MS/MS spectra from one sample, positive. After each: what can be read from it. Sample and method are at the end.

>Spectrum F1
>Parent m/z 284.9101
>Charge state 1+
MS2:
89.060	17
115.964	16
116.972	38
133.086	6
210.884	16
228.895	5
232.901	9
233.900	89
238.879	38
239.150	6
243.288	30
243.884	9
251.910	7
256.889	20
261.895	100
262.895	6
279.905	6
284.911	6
Reads as inorganic or metal-containing ion. Confidence 0.80. Observed at 10.6 min.

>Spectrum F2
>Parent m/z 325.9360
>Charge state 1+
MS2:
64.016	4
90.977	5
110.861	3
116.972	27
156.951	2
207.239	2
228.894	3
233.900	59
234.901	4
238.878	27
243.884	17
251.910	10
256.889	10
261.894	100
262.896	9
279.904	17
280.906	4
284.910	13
Reads as inorganic or metal-containing ion. Confidence 0.80. Observed at 10.6 min.

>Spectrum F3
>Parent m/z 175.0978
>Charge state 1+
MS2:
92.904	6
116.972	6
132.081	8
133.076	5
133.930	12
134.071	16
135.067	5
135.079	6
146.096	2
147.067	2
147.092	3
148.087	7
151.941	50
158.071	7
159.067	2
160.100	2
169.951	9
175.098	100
Tentative composition C9H11N4+. This spectrum alone may not be enough to confirm it. Observed at 10.6 min.

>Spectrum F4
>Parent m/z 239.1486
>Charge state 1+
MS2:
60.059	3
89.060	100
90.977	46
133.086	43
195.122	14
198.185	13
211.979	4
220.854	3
[M+H]+ of C10H22O6; probably pentaethylene glycol, OCCOCCOCCOCCOCCO or a near isomer. Likely class: Organooxygen compounds. Confidence 0.80. Observed at 10.6 min.
Possible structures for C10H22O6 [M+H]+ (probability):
  pentaethylene glycol, OCCOCCOCCOCCOCCO: 0.43
  other: 0.57
Peaks:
  195.122 C8H19O5+ (loss of C2H4O)
  133.086 C6H13O3+
  89.060 C4H9O2+

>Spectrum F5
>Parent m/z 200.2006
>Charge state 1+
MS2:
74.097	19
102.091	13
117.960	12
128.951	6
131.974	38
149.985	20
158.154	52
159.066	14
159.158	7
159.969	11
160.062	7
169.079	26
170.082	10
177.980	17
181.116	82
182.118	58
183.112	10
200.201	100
Likely formula C12H25NO ([M+H]+, ion C12H26NO+). Observed at 10.6 min.

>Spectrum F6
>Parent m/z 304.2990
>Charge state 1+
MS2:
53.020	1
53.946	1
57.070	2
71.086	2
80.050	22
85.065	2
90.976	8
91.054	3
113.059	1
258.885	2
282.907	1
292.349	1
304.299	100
[M]+ of C21H38N; probably Cetylpyridinium, CCCCCCCCCCCCCCCC[n+]1ccccc1 or a near isomer. Likely class: Pyridines and derivatives. Confidence 0.83. Observed at 10.6 min.
Possible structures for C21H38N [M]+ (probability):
  Cetylpyridinium, CCCCCCCCCCCCCCCC[n+]1ccccc1: 0.45
  other: 0.55
Peaks:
  304.299 C21H38N+ (precursor)
  91.054 C7H7+
  80.050 C5H6N+
  71.086 C5H11+
  57.070 C4H9+

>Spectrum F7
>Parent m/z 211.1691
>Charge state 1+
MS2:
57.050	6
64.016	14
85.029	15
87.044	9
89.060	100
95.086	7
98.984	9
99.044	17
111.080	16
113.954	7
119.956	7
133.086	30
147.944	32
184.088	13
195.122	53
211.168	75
Tentative composition C13H23O2+. Confidence 0.81. Observed at 10.7 min.
Peaks:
  211.168 C13H23O2+ (precursor)
  111.080 C7H11O+
  99.044 C5H7O2+
  95.086 C7H11+
  87.044 C4H7O2+
  85.029 C4H5O2+

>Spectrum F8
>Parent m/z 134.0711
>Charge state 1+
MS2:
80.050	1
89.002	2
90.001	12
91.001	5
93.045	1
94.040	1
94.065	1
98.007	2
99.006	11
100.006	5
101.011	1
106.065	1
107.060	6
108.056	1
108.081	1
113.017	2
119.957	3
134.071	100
Tentative composition C7H8N3+. May be an in-source fragment. Observed at 10.7 min.

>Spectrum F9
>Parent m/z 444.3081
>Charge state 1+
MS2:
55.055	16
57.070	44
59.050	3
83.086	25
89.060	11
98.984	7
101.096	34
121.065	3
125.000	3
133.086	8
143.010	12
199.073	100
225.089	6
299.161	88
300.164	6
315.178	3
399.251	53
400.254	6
Likely formula C20H43O7P ([M+NH4]+, ion C20H47NO7P+). Confidence 0.83. Observed at 10.7 min.
Possible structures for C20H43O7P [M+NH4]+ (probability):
  CCCCCCOCCOP(=O)(OCCOCCCC)OCCOCCCC (in silico): 0.10
  other: 0.90
Peaks:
  399.251 C18H40O7P+ (loss of C2H7N)
  299.161 C12H28O6P+
  225.089 C8H18O5P+
  199.073 C6H16O5P+
  143.010 C2H8O5P+
  133.086 C6H13O3+
  101.096 C6H13O+
  98.984 H4O4P+
  89.060 C4H9O2+
  83.086 C6H11+
  57.070 C4H9+
  55.055 C4H7+

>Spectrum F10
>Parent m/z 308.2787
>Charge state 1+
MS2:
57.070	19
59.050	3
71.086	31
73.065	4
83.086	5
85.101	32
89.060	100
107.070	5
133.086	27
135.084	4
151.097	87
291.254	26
[M+NH4]+ of C16H34O4; a weak lead is 2-[2-(2-decoxyethoxy)ethoxy]ethanol, CCCCCCCCCCOCCOCCOCCO or something close to it. Likely class: Organooxygen compounds. Confidence 0.52. Observed at 10.7 min.
Possible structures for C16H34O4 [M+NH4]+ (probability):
  2-[2-(2-decoxyethoxy)ethoxy]ethanol, CCCCCCCCCCOCCOCCOCCO: 0.31
  2-[2-[2-(8-methylnonoxy)ethoxy]ethoxy]ethanol, CC(C)CCCCCCCOCCOCCOCCO: 0.14
  2-[2-[2-(3-methylnonoxy)ethoxy]ethoxy]ethanol, CCCCCCC(C)CCOCCOCCOCCO: 0.06
  2-[2-[2-(7-methylnonoxy)ethoxy]ethoxy]ethanol, CCC(C)CCCCCCOCCOCCOCCO: 0.04
  other: 0.45
Peaks:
  291.254 C16H35O4+ (loss of NH3)
  151.097 C6H15O4+
  107.070 C4H11O3+
  85.101 C6H13+
  83.086 C6H11+
  71.086 C5H11+
  57.070 C4H9+

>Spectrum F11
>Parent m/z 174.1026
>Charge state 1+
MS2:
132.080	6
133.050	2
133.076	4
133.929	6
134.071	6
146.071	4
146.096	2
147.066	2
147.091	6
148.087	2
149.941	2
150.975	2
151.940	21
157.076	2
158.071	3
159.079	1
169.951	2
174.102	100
Tentative composition C10H12N3+. This spectrum alone may not be enough to confirm it. Observed at 10.7 min.

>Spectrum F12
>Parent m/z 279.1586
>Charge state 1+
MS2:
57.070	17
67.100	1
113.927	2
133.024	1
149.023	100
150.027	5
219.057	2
[M+H]+ of C16H22O4; a weak lead is Dibutyl phthalate, CCCCOC(=O)c1ccccc1C(=O)OCCCC or something close to it. Likely class: Benzene and substituted derivatives. Confidence 0.55. Observed at 10.7 min.
Possible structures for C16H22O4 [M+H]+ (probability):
  Dibutyl phthalate, CCCCOC(=O)c1ccccc1C(=O)OCCCC: 0.55
  Diisobutyl phthalate, CC(C)COC(=O)c1ccccc1C(=O)OCC(C)C: 0.11
  other: 0.34
Peaks:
  149.023 C8H5O3+
  57.070 C4H9+

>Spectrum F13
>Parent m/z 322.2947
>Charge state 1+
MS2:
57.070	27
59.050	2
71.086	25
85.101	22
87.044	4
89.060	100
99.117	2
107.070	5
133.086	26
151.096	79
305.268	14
[M+NH4]+ of C17H36O4; a weak lead is 2-[2-(2-undecoxyethoxy)ethoxy]ethanol, CCCCCCCCCCCOCCOCCOCCO or something close to it. Likely class: Organooxygen compounds. Confidence 0.53. Observed at 10.7 min.
Possible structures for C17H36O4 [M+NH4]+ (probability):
  2-[2-(2-undecoxyethoxy)ethoxy]ethanol, CCCCCCCCCCCOCCOCCOCCO: 0.42
  other: 0.58
Peaks:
  305.268 C17H37O4+ (loss of NH3)
  151.096 C6H15O4+
  107.070 C4H11O3+
  85.101 C6H13+
  71.086 C5H11+
  57.070 C4H9+

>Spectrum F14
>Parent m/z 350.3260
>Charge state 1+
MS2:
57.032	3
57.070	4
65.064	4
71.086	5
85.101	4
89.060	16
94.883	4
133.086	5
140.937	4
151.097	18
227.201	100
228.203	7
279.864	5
Tentative composition C19H44NO4+. This spectrum alone may not be enough to confirm it. Some main peaks are unassigned, so the spectrum may be mixed. Observed at 10.7 min.

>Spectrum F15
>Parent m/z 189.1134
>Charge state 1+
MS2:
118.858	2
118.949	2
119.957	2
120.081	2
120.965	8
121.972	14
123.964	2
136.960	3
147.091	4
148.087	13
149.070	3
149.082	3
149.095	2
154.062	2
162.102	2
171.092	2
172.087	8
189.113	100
Reads as inorganic or metal-containing ion. Confidence 0.80. Observed at 10.7 min.

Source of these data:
Acquired on: Q Exactive
Run type: blank
Method: C18 Polar column, Q Exactive, LC-MS/MS
Study: NIST 1950 Serum SRM serial dilution analyzed with Feature Based Molecular Networking
MassIVE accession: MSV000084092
